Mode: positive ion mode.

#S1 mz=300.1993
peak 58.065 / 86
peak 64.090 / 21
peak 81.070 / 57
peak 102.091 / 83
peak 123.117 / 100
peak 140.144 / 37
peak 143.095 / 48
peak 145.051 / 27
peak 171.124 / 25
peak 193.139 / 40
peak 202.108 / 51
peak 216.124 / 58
Tentative formulas, best first: C16H30NO2S+ (score 0.22, explains 58%). Low-mass fragments fit 140.144 C9H18N+, 123.117 C9H15+, 102.091 C5H12NO+, 81.070 C6H9+, 58.065 C3H8N+. The spectrum may be mixed. Observed at 3.8 min. Collision energy 30.

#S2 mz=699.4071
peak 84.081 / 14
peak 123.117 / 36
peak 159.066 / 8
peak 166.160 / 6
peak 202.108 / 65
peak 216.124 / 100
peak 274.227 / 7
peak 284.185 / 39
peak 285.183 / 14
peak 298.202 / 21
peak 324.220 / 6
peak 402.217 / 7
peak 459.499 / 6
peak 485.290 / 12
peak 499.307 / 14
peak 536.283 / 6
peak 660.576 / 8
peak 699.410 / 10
Low-mass fragments fit 123.117 C9H15+, 84.081 C5H10N+. Observed at 3.8 min. Collision energy 30.

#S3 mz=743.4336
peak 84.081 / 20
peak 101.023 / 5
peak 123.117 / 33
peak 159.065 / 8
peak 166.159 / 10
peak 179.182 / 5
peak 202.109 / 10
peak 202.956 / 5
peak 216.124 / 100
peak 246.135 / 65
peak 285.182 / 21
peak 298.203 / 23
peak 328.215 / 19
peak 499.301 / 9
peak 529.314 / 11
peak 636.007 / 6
Tentative formulas, best first: C37H63N2O13+ (score 0.29, explains 85%). Low-mass fragments fit 166.159 C11H20N+, 159.065 C7H11O4+, 123.117 C9H15+, 84.081 C5H10N+. Often a marker: 84.081 (lysine or pipecolate immonium); isomers are possible. Observed at 3.8 min. Collision energy 30.

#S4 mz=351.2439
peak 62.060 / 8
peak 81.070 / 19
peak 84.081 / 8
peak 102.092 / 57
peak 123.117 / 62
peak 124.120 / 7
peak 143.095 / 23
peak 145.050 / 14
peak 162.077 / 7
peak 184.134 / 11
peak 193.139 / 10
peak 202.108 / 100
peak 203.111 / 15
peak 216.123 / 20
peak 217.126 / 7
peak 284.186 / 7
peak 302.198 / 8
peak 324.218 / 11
Low-mass fragments fit 145.050 C6H9O4+, 123.117 C9H15+, 102.092 C5H12NO+, 84.081 C5H10N+, 81.070 C6H9+, 62.060 C2H8NO+. The spectrum may be mixed. Observed at 3.8 min. Collision energy 30.

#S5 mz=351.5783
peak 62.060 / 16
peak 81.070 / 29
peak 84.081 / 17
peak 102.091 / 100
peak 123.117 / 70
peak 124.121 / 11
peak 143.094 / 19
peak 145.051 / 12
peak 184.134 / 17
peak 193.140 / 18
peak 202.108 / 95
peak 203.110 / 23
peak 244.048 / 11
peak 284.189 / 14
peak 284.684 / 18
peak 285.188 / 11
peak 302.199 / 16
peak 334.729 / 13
Low-mass fragments fit 145.051 C7H5N4+, 123.117 C9H15+, 102.091 C5H12NO+, 84.081 C5H10N+, 81.070 C6H9+, 62.060 C2H8NO+. Often a marker: 84.081 (lysine or pipecolate immonium); isomers are possible. The spectrum may be mixed. Observed at 3.8 min. Collision energy 30.

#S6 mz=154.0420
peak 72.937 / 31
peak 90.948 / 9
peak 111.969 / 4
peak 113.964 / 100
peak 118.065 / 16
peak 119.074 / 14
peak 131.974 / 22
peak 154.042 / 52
The ion is C8H9ClN+. May be an in-source fragment. Much of the strong signal is not assigned to this ion. Observed at 3.8 min. Collision energy 30.

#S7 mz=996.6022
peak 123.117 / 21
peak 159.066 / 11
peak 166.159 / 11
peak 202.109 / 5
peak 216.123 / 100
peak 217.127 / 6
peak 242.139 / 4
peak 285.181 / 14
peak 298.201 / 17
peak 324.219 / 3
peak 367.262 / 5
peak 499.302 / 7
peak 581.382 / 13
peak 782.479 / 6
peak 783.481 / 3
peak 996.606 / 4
Low-mass fragments fit 166.159 C11H20N+, 159.066 C7H11O4+, 123.117 C9H15+. Observed at 3.8 min. Collision energy 30.

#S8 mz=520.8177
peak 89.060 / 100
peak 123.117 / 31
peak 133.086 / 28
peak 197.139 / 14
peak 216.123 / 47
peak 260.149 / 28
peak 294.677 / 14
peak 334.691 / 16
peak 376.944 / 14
Low-mass fragments fit 133.086 C6H13O3+, 123.117 C9H15+, 89.060 C4H9O2+. Often a marker: 133.086 (polyethylene glycol unit), 89.060 (polyethylene glycol unit); isomers are possible. The spectrum may be mixed. Observed at 3.9 min. Collision energy 30.

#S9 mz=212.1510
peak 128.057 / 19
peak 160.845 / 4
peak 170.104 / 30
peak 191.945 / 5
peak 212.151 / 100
Tentatively Atraton, CCNc1nc(NC(C)C)nc(OC)n1 (C9H17N5O, [M+H]+). Likely class: Triazines. Observed at 3.9 min. Collision energy 30.
Structure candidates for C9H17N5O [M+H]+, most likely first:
- Atraton, CCNc1nc(NC(C)C)nc(OC)n1: 0.51
- something else: 0.49
Peak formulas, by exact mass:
- m/z 212.151 C9H18N5O+ precursor
- m/z 170.104 C6H12N5O+ (loss of C3H6)

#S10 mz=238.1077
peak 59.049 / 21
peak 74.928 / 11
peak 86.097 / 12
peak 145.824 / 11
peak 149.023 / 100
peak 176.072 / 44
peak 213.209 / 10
Tentative composition C12H16NO4+. Observed at 3.9 min. Collision energy 30.
Peak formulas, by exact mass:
- m/z 176.072 C10H10NO2+ (loss of C2H6O2)
- m/z 149.023 C8H5O3+ (loss of C4H11NO)
- m/z 86.097 C5H12N+ (loss of C7H4O4)
- m/z 59.049 C3H7O+ (loss of C9H9NO3)

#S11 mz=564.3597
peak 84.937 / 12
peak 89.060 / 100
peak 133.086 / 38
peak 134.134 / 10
Likely dodecaethylene glycol, OCCOCCOCCOCCOCCOCCOCCOCCOCCOCCOCCOCCO (C24H50O13, [M+NH4]+). Likely class: Organooxygen compounds. Observed at 3.9 min. Collision energy 30.
Structure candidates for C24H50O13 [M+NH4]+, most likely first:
- dodecaethylene glycol, OCCOCCOCCOCCOCCOCCOCCOCCOCCOCCOCCOCCO: 0.83
- something else: 0.17
Peak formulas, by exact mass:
- m/z 133.086 C6H13O3+ (piece *CCOCCOCCO)
- m/z 89.060 C4H9O2+ (piece *CCOCCO)

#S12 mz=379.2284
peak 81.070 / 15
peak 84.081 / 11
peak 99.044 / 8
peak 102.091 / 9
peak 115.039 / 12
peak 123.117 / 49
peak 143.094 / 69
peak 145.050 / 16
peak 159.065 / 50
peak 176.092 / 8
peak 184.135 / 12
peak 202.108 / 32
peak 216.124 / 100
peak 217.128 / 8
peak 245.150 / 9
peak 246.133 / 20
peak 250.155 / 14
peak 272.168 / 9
Low-mass fragments fit 159.065 C7H11O4+, 123.117 C9H15+, 115.039 C5H7O3+, 102.091 C5H12NO+, 99.044 C5H7O2+, 84.081 C5H10N+, 81.070 C6H9+. Observed at 4.0 min. Collision energy 30.

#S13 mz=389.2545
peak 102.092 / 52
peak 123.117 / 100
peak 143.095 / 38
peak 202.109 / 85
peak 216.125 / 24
Low-mass fragments fit 123.117 C9H15+, 102.092 C5H12NO+. The spectrum may be mixed. Observed at 4.0 min. Collision energy 30.

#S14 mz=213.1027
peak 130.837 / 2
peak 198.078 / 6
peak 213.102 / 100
The ion is C13H13N2O+. A better scan would help confirm this. Observed at 4.0 min. Collision energy 30.
Structure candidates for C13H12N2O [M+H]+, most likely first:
- Harmine, COc1ccc2c(c1)[nH]c1c(C)nccc12: 0.35
- 6-Methoxyharman, COc1ccc2[nH]c3c(C)nccc3c2c1: 0.08
- 4-methoxy-6-methyl-9H-pyrido[3,4-b]indole, COc1cncc2[nH]c3ccc(C)cc3c12: 0.04
- something else: 0.53
Peak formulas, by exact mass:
- m/z 213.102 C13H13N2O+ precursor
- m/z 198.078 C12H10N2O+•

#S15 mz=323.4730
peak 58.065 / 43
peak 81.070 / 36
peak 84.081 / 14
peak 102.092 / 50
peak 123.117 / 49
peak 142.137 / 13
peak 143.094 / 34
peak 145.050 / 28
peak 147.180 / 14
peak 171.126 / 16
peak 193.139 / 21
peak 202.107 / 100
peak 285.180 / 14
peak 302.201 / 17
Low-mass fragments fit 123.117 C9H15+, 102.092 C5H12NO+, 84.081 C5H10N+, 81.070 C6H9+, 58.065 C3H8N+. The spectrum may be mixed. Observed at 4.1 min. Collision energy 30.

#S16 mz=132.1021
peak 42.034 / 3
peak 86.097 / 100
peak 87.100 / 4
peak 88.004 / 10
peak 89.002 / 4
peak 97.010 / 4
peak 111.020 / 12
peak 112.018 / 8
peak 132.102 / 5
Likely formula C6H13NO2 ([M+H]+, ion C6H14NO2+). Likely class: Carboxylic acids and derivatives. A better scan would help confirm this. Observed at 4.1 min. Collision energy 30.
Structure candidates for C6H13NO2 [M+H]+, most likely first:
- Leucine, CC(C)CC(N)C(=O)O: 0.12
- Isoleucine, CCC(C)C(N)C(=O)O: 0.06
- Norleucine, CCCCC(N)C(=O)O: 0.04
- something else: 0.78
Peak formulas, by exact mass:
- m/z 132.102 C6H14NO2+ precursor
- m/z 86.097 C5H12N+ (loss of CH2O2)

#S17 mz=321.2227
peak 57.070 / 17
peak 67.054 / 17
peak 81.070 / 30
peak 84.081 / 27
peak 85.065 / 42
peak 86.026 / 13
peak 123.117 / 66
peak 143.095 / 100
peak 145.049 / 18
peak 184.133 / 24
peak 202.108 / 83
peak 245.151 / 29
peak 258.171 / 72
Reads as multiply charged ion. Another ion of the same compound would help confirm this. The spectrum may be mixed. Observed at 4.1 min. Collision energy 30.

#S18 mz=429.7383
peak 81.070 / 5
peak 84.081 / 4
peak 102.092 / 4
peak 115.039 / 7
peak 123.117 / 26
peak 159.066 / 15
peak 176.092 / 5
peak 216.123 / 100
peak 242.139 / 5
Low-mass fragments fit 159.066 C7H11O4+, 123.117 C9H15+, 115.039 C5H7O3+, 81.070 C6H9+. The spectrum may be mixed. Observed at 4.1 min. Collision energy 30.

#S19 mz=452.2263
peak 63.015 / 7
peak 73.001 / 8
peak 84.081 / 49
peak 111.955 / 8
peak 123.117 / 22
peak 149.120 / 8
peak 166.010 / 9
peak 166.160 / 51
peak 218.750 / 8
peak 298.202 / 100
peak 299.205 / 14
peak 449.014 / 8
Tentatively COC(=O)CCC(=O)OCCN1C(C)(C)CC(OC(=O)CCC(=O)OC)CC1(C)C (C21H35NO8, [M+Na]+). Observed at 4.1 min. Collision energy 30.
Structure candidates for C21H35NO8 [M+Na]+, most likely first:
- COC(=O)CCC(=O)OCCN1C(C)(C)CC(OC(=O)CCC(=O)OC)CC1(C)C: 0.50
- something else: 0.50
Peak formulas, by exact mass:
- m/z 298.202 C16H28NO4+ (loss of C5H7NaO4)
- m/z 166.160 C11H20N+
- m/z 123.117 C9H15+
- m/z 84.081 C5H10N+

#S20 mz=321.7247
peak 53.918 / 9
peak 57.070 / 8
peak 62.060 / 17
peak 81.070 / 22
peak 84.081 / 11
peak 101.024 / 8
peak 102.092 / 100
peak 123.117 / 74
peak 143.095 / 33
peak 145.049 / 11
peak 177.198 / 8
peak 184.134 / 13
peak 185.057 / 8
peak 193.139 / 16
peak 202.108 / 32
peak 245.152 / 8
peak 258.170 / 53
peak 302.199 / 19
Low-mass fragments fit 102.092 C5H12NO+, 101.024 C4H5O3+, 84.081 C5H10N+, 81.070 C6H9+, 62.060 C2H8NO+, 57.070 C4H9+. The spectrum may be mixed. Observed at 4.2 min. Collision energy 30.

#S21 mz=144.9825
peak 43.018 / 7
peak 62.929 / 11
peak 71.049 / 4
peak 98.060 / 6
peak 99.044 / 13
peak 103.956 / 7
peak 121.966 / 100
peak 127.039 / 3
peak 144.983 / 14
Reads as inorganic or metal-containing ion. A better scan would help confirm this. Observed at 4.2 min. Collision energy 30.

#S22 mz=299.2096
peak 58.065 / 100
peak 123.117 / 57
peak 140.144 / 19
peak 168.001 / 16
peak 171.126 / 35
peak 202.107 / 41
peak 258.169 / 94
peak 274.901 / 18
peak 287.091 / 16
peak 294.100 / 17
Low-mass fragments fit 140.144 C9H18N+, 123.117 C9H15+, 58.065 C3H8N+. Observed at 4.2 min. Collision energy 30.

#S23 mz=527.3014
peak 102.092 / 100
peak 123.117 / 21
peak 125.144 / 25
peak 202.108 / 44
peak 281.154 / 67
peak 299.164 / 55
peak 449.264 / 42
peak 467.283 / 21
Tentative composition C31H43O7+. A better scan would help confirm this. Much of the strong signal is not assigned to this ion. Observed at 4.2 min. Collision energy 30.

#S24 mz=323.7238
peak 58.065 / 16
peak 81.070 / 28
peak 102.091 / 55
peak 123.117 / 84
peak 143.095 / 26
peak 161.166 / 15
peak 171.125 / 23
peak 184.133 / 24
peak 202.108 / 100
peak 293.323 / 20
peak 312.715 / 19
Low-mass fragments fit 123.117 C9H15+, 102.091 C5H12NO+, 81.070 C6H9+, 58.065 C3H8N+. The spectrum may be mixed. Observed at 4.2 min. Collision energy 30.

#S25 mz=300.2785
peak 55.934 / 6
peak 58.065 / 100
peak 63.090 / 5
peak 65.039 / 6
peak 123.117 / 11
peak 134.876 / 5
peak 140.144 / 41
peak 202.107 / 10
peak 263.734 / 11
Low-mass fragments fit 65.039 C5H5+, 58.065 C3H8N+. Observed at 4.2 min. Collision energy 30.

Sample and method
Organism or sample type: Thermus thermophilus
Mass spectrometer: Thermo Orbitrap Exploris 120
Study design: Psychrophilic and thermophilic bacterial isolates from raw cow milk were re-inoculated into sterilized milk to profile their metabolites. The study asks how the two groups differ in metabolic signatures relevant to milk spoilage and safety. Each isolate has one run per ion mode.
Strain: isolate AR1
Method: positive ion mode
Material: sterilized milk culture
Group: thermophile
Treatment: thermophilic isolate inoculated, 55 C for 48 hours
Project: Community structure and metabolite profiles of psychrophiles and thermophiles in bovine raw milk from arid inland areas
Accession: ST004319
